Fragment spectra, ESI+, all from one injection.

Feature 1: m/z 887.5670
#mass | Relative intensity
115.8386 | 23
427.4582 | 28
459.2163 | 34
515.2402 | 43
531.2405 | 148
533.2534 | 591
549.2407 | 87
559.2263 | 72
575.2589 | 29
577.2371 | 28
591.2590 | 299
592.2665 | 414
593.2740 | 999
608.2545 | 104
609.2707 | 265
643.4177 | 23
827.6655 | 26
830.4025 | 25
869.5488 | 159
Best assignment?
Best ion formula, uncertain: C55H75N4O6+. Confidence 0.57. Retention time: 21.2 min.
Assigned peaks: 609.2707 C35H37N4O6+; 593.2740 C35H37N4O5+; 591.2590 C35H35N4O5+; 533.2534 C33H33N4O3+; 531.2405 C35H33NO4+•

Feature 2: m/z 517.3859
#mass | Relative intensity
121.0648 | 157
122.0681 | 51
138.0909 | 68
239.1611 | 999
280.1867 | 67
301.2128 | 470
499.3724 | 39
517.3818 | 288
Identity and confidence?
By mass alone: 138.0909 C8H12NO+, 121.0648 C8H9O+. Tentative formulas, best first: C30H54NaO5+ (69% of fragment height). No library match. Retention time: 21.0 min.

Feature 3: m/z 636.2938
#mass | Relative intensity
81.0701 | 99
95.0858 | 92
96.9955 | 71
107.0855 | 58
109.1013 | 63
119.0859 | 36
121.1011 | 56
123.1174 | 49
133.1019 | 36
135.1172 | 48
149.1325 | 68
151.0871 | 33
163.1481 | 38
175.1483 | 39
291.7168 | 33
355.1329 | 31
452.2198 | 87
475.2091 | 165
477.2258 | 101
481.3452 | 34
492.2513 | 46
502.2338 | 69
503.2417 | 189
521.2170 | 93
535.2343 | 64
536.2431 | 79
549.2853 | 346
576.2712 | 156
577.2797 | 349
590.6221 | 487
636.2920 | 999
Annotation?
By mass alone: 163.1481 C12H19+, 149.1325 C11H17+, 121.1011 C9H13+, 109.1013 C8H13+, 107.0855 C8H11+, 95.0858 C7H11+, 81.0701 C6H9+. No formula scored well. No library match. Retention time: 20.6 min.

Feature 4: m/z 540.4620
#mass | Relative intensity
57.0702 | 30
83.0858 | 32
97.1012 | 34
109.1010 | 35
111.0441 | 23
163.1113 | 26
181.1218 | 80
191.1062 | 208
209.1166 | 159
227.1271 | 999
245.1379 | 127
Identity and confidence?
Tentative formulas, best first: C32H62NO5+ (84% of fragment height). Assuming C32H62NO5+: fragment formulas: 245.1379 C12H21O5+, 227.1271 C12H19O4+, 209.1166 C12H17O3+, 191.1062 C12H15O2+, 181.1218 C11H17O2+. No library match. Retention time: 20.8 min.

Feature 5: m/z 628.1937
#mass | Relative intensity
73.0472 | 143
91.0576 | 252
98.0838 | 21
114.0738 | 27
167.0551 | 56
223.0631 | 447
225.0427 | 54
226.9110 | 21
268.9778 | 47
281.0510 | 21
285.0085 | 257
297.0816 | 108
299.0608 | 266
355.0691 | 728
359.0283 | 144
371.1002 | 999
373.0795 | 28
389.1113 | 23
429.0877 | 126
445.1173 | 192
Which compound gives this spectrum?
Likely siloxane background ion. Confidence 0.95. Retention time: 20.5 min.

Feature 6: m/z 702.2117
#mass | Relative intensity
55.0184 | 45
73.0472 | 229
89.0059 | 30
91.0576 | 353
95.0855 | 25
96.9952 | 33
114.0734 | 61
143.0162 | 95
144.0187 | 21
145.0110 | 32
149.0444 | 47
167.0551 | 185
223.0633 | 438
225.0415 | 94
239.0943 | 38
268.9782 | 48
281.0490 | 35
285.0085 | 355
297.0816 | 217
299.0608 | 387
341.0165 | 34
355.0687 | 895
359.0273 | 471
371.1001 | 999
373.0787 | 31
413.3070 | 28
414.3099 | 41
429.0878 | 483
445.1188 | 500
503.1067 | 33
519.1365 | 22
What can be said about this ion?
Likely siloxane background ion. Confidence 0.95. Retention time: 20.6 min.

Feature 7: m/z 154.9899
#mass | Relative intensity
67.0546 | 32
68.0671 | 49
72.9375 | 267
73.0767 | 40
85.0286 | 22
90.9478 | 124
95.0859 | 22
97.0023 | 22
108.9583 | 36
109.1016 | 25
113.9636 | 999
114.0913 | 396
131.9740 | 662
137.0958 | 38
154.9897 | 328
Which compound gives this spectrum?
Likely inorganic or metal-containing ion. Confidence 0.80. Retention time: 20.6 min.

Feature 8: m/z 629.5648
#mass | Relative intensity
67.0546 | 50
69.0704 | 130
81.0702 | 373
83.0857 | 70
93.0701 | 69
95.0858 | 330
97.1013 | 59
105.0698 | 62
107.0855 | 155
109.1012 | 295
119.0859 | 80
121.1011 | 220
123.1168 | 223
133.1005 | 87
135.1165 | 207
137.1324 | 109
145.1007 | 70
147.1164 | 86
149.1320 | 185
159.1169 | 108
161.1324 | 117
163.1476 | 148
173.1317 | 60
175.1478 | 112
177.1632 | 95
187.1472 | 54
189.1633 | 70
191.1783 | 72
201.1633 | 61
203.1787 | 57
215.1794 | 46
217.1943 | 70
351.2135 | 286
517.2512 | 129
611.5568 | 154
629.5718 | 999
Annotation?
Tentative formulas, best first: C45H73O+ (80% of fragment height). Top candidate: [M+H]+ of C45H72O. Assuming C45H73O+: assigned ions: 217.1943 C16H25+, 215.1794 C16H23+, 203.1787 C15H23+, 201.1633 C15H21+, 191.1783 C14H23+, 189.1633 C14H21+, 187.1472 C14H19+, 177.1632 C13H21+, 175.1478 C13H19+, 173.1317 C13H17+, 163.1476 C12H19+, 161.1324 C12H17+, 159.1169 C12H15+, 149.1320 C11H17+, 147.1164 C11H15+, 145.1007 C11H13+, 137.1324 C10H17+, 135.1165 C10H15+, 133.1005 C10H13+, 123.1168 C9H15+, 121.1011 C9H13+, 119.0859 C9H11+, 109.1012 C8H13+, 107.0855 C8H11+, 105.0698 C8H9+, 97.1013 C7H13+, 95.0858 C7H11+, 93.0701 C7H9+, 83.0857 C6H11+, 81.0702 C6H9+, 69.0704 C5H9+, 67.0546 C5H7+. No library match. Retention time: 20.9 min.

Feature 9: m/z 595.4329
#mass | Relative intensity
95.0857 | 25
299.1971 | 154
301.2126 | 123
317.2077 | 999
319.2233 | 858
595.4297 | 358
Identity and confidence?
C36H60NaO5+; most likely C36H60O5 as [M+Na]+. No structure assigned. Confidence 0.82. Retention time: 21.0 min.
Assigned peaks: 595.4297 C36H60NaO5+ (precursor); 319.2233 C18H32NaO3+; 317.2077 C18H30NaO3+; 301.2126 C18H30NaO2+; 299.1971 C18H28NaO2+

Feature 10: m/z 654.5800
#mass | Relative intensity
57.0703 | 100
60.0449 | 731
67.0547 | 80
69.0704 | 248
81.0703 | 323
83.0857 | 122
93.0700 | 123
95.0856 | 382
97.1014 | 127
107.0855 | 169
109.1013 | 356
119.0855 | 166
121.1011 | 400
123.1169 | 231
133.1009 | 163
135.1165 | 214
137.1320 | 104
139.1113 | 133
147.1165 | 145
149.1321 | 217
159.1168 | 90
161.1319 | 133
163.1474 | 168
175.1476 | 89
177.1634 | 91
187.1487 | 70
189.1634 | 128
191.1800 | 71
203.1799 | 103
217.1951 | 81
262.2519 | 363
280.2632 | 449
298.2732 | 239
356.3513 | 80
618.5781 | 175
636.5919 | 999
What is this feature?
By mass alone: 163.1474 C12H19+, 161.1319 C12H17+, 159.1168 C12H15+, 149.1321 C11H17+, 147.1165 C11H15+, 139.1113 C9H15O+, 137.1320 C10H17+, 135.1165 C10H15+, 133.1009 C10H13+, 123.1169 C9H15+, 121.1011 C9H13+, 119.0855 C9H11+, 109.1013 C8H13+, 107.0855 C8H11+, 97.1014 C7H13+, 95.0856 C7H11+, 93.0700 C7H9+, 83.0857 C6H11+, 81.0703 C6H9+, 67.0547 C5H7+. No formula scored well. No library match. Retention time: 20.8 min.

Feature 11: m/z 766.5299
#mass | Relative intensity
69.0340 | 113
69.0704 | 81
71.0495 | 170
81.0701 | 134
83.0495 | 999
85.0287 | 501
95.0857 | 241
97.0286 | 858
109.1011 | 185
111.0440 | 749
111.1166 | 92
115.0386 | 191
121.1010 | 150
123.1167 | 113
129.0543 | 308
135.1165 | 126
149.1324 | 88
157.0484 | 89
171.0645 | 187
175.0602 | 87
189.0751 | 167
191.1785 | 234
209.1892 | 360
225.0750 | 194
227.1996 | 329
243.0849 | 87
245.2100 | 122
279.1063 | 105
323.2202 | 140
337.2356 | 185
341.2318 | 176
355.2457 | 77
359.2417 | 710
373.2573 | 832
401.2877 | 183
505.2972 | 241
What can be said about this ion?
By mass alone: 149.1324 C11H17+, 135.1165 C10H15+, 129.0543 C6H9O3+, 123.1167 C9H15+, 121.1010 C9H13+, 115.0386 C5H7O3+, 111.1166 C8H15+, 111.0440 C6H7O2+, 109.1011 C8H13+, 97.0286 C5H5O2+, 95.0857 C7H11+, 85.0287 C4H5O2+, 83.0495 C5H7O+, 81.0701 C6H9+, 71.0495 C4H7O+. No formula scored well. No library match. Retention time: 20.7 min.

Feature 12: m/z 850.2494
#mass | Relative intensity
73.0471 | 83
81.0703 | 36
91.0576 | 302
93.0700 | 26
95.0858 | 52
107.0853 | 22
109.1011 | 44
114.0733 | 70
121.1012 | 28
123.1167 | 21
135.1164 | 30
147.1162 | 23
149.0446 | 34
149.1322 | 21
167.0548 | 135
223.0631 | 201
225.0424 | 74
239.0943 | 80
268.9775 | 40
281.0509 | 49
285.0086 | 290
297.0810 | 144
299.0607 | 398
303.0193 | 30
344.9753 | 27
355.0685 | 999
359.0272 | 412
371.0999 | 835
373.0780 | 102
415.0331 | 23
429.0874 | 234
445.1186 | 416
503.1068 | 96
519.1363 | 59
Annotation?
Likely siloxane background ion. Confidence 0.95. Retention time: 21.0 min.

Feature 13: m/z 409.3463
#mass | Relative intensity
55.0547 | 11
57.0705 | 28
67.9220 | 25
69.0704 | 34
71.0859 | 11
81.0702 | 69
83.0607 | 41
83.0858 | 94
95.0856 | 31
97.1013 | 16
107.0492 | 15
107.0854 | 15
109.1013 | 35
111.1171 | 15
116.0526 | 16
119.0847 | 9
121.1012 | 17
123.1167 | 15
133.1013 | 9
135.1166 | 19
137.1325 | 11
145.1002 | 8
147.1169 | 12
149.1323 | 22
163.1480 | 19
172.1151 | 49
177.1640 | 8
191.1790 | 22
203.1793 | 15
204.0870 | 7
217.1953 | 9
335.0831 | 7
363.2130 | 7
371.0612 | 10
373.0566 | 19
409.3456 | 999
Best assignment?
Best ion formula, uncertain: C29H45O+. This scan alone may not settle the call. Confidence 0.89. Retention time: 20.5 min.
Assigned peaks: 409.3456 C29H45O+ (precursor); 217.1953 C16H25+; 203.1793 C15H23+; 191.1790 C14H23+; 177.1640 C13H21+; 163.1480 C12H19+; 149.1323 C11H17+; 147.1169 C11H15+; 145.1002 C11H13+; 137.1325 C10H17+; 135.1166 C10H15+; 133.1013 C10H13+; 123.1167 C9H15+; 121.1012 C9H13+; 119.0847 C9H11+; 111.1171 C8H15+; 109.1013 C8H13+; 107.0854 C8H11+; 107.0492 C7H7O+; 97.1013 C7H13+; 95.0856 C7H11+; 83.0858 C6H11+; 81.0702 C6H9+; 71.0859 C5H11+; 69.0704 C5H9+; 57.0705 C4H9+; 55.0547 C4H7+

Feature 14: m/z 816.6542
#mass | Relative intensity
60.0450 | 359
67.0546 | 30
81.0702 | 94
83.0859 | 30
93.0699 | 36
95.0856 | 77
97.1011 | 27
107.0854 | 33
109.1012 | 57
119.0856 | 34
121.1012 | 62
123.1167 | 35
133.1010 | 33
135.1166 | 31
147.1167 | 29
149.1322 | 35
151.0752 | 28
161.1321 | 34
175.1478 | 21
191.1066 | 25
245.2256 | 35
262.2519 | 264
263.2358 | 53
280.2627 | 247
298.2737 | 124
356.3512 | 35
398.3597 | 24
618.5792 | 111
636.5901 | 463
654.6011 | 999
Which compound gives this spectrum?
A weak lead: HexCer 40:1;O4, C46H89NO10, [M+H]+. Confidence 0.66. Retention time: 20.6 min.
Assigned peaks: 654.6011 C40H80NO5+; 636.5901 C40H78NO4+; 618.5792 C40H76NO3+; 298.2737 C18H36NO2+; 280.2627 C18H34NO+; 263.2358 C18H31O+; 262.2519 C18H32N+; 121.1012 C9H13+; 109.1012 C8H13+; 95.0856 C7H11+; 81.0702 C6H9+; 60.0450 C2H6NO+

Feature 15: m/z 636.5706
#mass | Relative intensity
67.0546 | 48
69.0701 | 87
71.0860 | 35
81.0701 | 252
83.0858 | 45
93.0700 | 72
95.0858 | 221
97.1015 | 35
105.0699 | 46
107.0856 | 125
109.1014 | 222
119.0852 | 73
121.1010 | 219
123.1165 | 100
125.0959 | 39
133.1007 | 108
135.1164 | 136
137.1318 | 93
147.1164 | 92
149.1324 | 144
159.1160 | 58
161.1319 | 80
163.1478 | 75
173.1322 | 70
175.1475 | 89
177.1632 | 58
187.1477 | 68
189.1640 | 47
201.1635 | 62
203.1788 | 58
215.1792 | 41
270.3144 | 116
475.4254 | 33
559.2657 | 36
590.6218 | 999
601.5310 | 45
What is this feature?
C43H74NO2+; most likely C43H70O2 as [M+NH4]+. No structure assigned. Confidence 0.72. Retention time: 20.9 min.
Assigned peaks: 270.3144 C18H40N+; 215.1792 C16H23+; 203.1788 C15H23+; 201.1635 C15H21+; 189.1640 C14H21+; 187.1477 C14H19+; 177.1632 C13H21+; 175.1475 C13H19+; 173.1322 C13H17+; 163.1478 C12H19+; 161.1319 C12H17+; 159.1160 C12H15+; 149.1324 C11H17+; 147.1164 C11H15+; 137.1318 C10H17+; 135.1164 C10H15+; 133.1007 C10H13+; 123.1165 C9H15+; 121.1010 C9H13+; 119.0852 C9H11+; 109.1014 C8H13+; 107.0856 C8H11+; 105.0699 C8H9+; 95.0858 C7H11+; 93.0700 C7H9+; 83.0858 C6H11+; 81.0701 C6H9+; 69.0701 C5H9+; 67.0546 C5H7+

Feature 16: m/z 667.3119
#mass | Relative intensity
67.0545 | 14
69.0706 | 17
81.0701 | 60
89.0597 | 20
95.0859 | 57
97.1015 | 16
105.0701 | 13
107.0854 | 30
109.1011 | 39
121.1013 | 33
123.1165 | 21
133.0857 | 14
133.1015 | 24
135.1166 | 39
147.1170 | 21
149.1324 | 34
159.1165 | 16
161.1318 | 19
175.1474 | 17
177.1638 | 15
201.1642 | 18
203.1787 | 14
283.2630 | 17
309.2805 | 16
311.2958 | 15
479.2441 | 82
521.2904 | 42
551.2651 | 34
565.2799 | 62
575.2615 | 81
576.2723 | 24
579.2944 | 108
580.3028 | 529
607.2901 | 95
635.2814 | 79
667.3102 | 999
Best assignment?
Best ion formula, uncertain: C38H43N4O7+. Confidence 0.57. Retention time: 21.0 min.
Possible structures for C38H42N4O7 [M+H]+ (probability): C=Cc1c2[nH]c(c1C)C=C1N=C(C(=C(O)C(=O)OC)C3=NC(=CC4=NC(=C2)C(C)=C4CC)C(C)=C3C(=O)OC)C(CCC(=O)OCC)C1C, p=0.09; CCC1=C(C)C2=NC1=CC1=NC(=C(C(=O)C(=O)OC)C3=NC(=CC4=NC(=C2)C(CC)=C4C)C(C)C3CCCC(=O)OC)C(C(=O)OC)=C1C (in silico), p=0.04; not listed, p=0.87
Assigned peaks: 667.3102 C38H43N4O7+ (precursor); 607.2901 C36H39N4O5+ (loss of C2H4O2); 579.2944 C35H39N4O4+ (loss of C3H4O3); 576.2723 C37H38NO5+ (loss of CH5N3O2); 575.2615 C32H37N3O7+•; 565.2799 C34H37N4O4+; 551.2651 C33H35N4O4+; 479.2441 C30H31N4O2+; 149.1324 C11H17+; 135.1166 C10H15+; 133.1015 C10H13+; 121.1013 C9H13+; 109.1011 C8H13+; 107.0854 C8H11+; 95.0859 C7H11+; 81.0701 C6H9+

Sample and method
Organism or sample type: Solanum
Acquired on: Q Exactive Plus
Preparation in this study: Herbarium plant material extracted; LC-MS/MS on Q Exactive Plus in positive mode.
Material: herbarium plant specimen
Method: positive mode, Q Exactive Plus
Dataset: RFA Herbarium Solanum samples 2018
Repository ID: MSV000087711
